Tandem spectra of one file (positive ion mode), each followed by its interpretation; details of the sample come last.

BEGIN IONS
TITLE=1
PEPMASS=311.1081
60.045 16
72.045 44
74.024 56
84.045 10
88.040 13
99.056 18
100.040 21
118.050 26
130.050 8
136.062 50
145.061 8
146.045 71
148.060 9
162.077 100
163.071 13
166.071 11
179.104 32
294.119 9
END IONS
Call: By mass alone: 162.077 C7H8N5+, 146.045 C5H8NO4+, 136.062 C5H6N5+, 118.050 C4H8NO3+, 100.040 C4H6NO2+. No confident formula. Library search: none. Energy setting: 27.5.

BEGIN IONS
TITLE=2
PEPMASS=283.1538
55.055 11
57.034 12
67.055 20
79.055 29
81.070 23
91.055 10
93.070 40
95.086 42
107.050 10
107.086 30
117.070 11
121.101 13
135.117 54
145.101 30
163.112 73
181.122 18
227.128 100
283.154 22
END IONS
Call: Losses from the precursor: C6H10O5 to 121.101. C15H23O5+; most likely C15H22O5 as [M+H]+. No structure assigned. Confidence 0.81. Energy setting: 27.5.

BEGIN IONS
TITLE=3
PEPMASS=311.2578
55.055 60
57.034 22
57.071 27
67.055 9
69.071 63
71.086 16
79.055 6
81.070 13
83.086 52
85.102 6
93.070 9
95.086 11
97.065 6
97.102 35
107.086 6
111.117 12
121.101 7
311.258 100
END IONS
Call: Tentatively the lipid MG 16:1 (C19H36O4, [M+H-H2O]+). Confidence 0.52. Energy setting: 27.5.

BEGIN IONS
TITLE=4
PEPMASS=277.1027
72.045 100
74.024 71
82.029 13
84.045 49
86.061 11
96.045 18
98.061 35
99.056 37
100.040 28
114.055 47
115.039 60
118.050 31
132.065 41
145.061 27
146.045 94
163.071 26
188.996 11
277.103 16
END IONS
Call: Losses from the precursor: C5H8O4 to 145.061, C8H13NO5 to 74.024. C10H17N2O7+; most likely C10H16N2O7 as [M+H]+. No structure assigned. Likely class: Carboxylic acids and derivatives. Confidence 0.79. Energy setting: 27.5.

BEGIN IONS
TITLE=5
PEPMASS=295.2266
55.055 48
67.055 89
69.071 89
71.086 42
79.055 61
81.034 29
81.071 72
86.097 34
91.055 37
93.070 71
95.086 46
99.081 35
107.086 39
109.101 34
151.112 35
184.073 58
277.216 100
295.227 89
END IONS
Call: Losses from the precursor: H2O to 277.216. By mass alone: 151.112 C10H15O+, 107.086 C8H11+, 95.086 C7H11+, 93.070 C7H9+, 91.055 C7H7+. No confident formula. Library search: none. Energy setting: 27.5.

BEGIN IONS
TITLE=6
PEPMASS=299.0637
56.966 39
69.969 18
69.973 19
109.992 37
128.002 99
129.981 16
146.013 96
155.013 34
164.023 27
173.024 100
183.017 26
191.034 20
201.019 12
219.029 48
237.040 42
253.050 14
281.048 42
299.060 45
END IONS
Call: Tentative formulas, best first: C8H16N2O8P+ 0.28; C13H10F3N2O3+ 0.19. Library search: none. Energy setting: 27.5.

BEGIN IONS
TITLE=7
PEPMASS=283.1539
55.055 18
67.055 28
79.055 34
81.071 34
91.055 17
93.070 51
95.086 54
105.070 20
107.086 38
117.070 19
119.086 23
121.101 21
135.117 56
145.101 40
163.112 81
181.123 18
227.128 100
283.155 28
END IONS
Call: Losses from the precursor: C6H10O5 to 121.101. C15H23O5+; most likely C15H22O5 as [M+H]+. No structure assigned. Confidence 0.81. Energy setting: 27.5.

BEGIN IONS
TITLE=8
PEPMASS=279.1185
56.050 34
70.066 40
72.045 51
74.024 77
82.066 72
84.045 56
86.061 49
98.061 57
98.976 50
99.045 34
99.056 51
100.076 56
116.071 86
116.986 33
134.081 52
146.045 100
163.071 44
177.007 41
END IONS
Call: Losses from the precursor: C6H12O6 to 99.056. By mass alone: 146.045 C5H8NO4+, 116.071 C5H10NO2+, 100.076 C5H10NO+, 98.061 C5H8NO+, 84.045 C4H6NO+. No confident formula. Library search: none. Energy setting: 27.5.

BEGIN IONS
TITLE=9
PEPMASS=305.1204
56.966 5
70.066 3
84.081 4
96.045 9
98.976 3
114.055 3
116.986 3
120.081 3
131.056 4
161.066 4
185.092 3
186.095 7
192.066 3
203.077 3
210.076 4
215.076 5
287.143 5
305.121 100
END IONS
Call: By mass alone: 120.081 C8H10N+, 114.055 C5H8NO2+, 96.045 C5H6NO+. No confident formula. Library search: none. Energy setting: 27.5.

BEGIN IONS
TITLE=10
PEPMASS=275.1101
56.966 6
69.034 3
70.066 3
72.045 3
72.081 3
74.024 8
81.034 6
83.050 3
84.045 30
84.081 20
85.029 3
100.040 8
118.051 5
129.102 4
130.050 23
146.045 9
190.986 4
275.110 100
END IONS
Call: By mass alone: 130.050 C5H8NO3+, 129.102 C6H13N2O+, 100.040 C4H6NO2+, 85.029 C4H5O2+. No confident formula. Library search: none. Energy setting: 27.5.

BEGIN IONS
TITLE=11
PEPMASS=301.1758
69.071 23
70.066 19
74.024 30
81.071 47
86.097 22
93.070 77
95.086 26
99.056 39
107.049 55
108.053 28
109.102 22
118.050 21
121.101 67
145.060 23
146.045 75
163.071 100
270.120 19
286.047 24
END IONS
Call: Tentative composition C14H25N2O5+. The call may need more than this one scan. Confidence 0.66. Energy setting: 27.5.

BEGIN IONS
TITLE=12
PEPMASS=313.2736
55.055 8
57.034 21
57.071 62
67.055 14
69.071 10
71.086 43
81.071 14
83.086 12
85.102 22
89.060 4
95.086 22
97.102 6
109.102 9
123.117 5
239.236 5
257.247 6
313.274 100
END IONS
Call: Probably MG 16:0, C19H38O4, as [M+H-H2O]+. Confidence 0.84. Energy setting: 27.5.

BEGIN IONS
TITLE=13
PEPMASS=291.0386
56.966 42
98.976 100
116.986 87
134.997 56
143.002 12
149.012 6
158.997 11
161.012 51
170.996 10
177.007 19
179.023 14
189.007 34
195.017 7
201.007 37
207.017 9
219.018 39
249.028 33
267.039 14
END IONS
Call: Reads as calcium adduct ion (CaC9H15O8+). Confidence 0.57. Energy setting: 27.5.

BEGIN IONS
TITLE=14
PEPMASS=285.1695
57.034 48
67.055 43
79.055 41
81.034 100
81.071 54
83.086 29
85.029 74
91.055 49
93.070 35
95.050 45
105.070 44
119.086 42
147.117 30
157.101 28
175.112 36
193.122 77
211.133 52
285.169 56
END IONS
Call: C15H25O5+; most likely C15H24O5 as [M+H]+. No structure assigned. Likely class: Fatty Acyls. Confidence 0.73. Energy setting: 27.5.
Ranked candidates for C15H24O5 [M+H]+: O=C(CCCCCCCc1ccco1)OCC(O)CO (in silico) (0.11) | CCC=CCC1C(=O)CCC1CC(=O)OCC(O)CO (0.10) | none of these (0.79)

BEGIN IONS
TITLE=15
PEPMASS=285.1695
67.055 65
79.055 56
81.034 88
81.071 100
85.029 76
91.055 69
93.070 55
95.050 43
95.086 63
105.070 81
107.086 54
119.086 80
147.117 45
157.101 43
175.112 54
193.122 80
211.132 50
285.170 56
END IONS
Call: C15H25O5+; most likely C15H24O5 as [M+H]+. No structure assigned. Likely class: Fatty Acyls. Confidence 0.71. Energy setting: 27.5.
Ranked candidates for C15H24O5 [M+H]+: O=C(CCCCCCCc1ccco1)OCC(O)CO (in silico) (0.11) | CCC=CCC1C(=O)CCC1CC(=O)OCC(O)CO (0.10) | none of these (0.79)

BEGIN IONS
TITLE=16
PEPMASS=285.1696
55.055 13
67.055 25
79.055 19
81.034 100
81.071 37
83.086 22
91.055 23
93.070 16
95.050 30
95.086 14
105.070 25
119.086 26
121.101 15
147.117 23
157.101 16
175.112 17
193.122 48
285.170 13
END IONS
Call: C15H25O5+; most likely C15H24O5 as [M+H]+. No structure assigned. Likely class: Fatty Acyls. Confidence 0.72. Energy setting: 27.5.
Ranked candidates for C15H24O5 [M+H]+: O=C(CCCCCCCc1ccco1)OCC(O)CO (in silico) (0.11) | CCC=CCC1C(=O)CCC1CC(=O)OCC(O)CO (0.10) | none of these (0.79)

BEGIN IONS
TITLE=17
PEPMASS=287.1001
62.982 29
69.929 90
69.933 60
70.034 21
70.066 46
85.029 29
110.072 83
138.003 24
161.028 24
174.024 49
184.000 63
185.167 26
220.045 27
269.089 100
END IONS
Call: Losses from the precursor: H2O to 269.089. By mass alone: 110.072 C5H8N3+. No confident formula. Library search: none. Energy setting: 27.5.

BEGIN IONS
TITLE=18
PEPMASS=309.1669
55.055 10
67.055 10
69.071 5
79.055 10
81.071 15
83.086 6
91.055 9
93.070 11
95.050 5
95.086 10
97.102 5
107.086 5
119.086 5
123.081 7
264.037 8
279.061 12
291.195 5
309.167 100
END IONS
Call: Tentative composition C15H26NaO5+. Confidence 0.59. Energy setting: 27.5.

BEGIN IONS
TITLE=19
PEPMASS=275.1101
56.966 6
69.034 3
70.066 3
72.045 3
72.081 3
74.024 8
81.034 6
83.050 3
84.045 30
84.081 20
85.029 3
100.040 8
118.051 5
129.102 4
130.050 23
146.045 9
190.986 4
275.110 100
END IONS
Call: By mass alone: 130.050 C5H8NO3+, 129.102 C6H13N2O+, 100.040 C4H6NO2+, 85.029 C4H5O2+. No confident formula. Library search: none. Energy setting: 27.5.

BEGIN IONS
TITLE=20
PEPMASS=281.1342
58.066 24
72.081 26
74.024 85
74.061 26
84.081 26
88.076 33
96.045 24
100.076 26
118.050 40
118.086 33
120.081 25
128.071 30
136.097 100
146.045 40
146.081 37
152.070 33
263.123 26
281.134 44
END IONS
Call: Losses from the precursor: H2O to 263.123. Tentative composition C10H21N2O7+. Confidence 0.85. Energy setting: 27.5.

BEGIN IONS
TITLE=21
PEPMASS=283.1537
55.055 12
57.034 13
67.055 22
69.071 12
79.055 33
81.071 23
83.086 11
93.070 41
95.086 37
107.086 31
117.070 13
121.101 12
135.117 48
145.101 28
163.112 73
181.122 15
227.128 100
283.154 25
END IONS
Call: Losses from the precursor: C6H10O5 to 121.101. C15H23O5+; most likely C15H22O5 as [M+H]+. No structure assigned. Confidence 0.81. Energy setting: 27.5.

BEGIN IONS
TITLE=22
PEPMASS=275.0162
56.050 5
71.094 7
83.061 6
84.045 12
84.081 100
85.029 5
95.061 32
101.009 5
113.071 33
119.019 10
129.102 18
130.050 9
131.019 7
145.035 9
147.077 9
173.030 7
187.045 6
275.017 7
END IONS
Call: By mass alone: 130.050 C5H8NO3+, 95.061 C5H7N2+, 84.045 C4H6NO+, 83.061 C4H7N2+. No confident formula. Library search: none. Energy setting: 27.5.

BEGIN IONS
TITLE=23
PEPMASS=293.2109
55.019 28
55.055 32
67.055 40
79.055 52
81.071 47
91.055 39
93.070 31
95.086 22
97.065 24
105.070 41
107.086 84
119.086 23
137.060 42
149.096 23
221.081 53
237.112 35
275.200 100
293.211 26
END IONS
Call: Losses from the precursor: H2O to 275.200. Probably FA 18:4;O, C18H28O3, as [M+H]+. Confidence 0.81. Energy setting: 27.5.

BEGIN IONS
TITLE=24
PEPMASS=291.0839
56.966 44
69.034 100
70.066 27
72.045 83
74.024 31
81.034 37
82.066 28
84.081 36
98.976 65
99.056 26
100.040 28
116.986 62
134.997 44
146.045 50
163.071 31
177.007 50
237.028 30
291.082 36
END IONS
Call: Possibly a dimer of the ion at 146.045. By mass alone: 146.045 C5H8NO4+, 100.040 C4H6NO2+, 99.056 C4H7N2O+. No confident formula. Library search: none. Energy setting: 27.5.

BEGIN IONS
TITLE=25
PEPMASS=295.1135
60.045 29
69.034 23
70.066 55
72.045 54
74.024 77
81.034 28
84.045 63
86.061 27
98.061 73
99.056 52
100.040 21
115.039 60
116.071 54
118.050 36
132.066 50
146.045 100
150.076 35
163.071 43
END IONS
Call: Losses from the precursor: C5H8O4 to 163.071. Tentative composition C10H19N2O8+. Confidence 0.80. Energy setting: 27.5.
Ranked candidates for C10H18N2O8 [M+H]+: NC(CC(O)C(=O)NC1OCC(O)C1(O)CO)C(=O)O (in silico) (0.11) | NC(CC(=O)NC1OC(CO)C(O)C(O)C1O)C(=O)O (0.06) | NC(CC(=O)O)C(=O)OC1OC(CO)C(O)C(O)C1N (0.04) | none of these (0.79)

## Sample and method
Organism listed for the study: Hemerocallis fulva
MS platform: Q Exactive
Dataset: Reference metabolome of Hemerocallis fulva, several tissues, redundant spectra removed
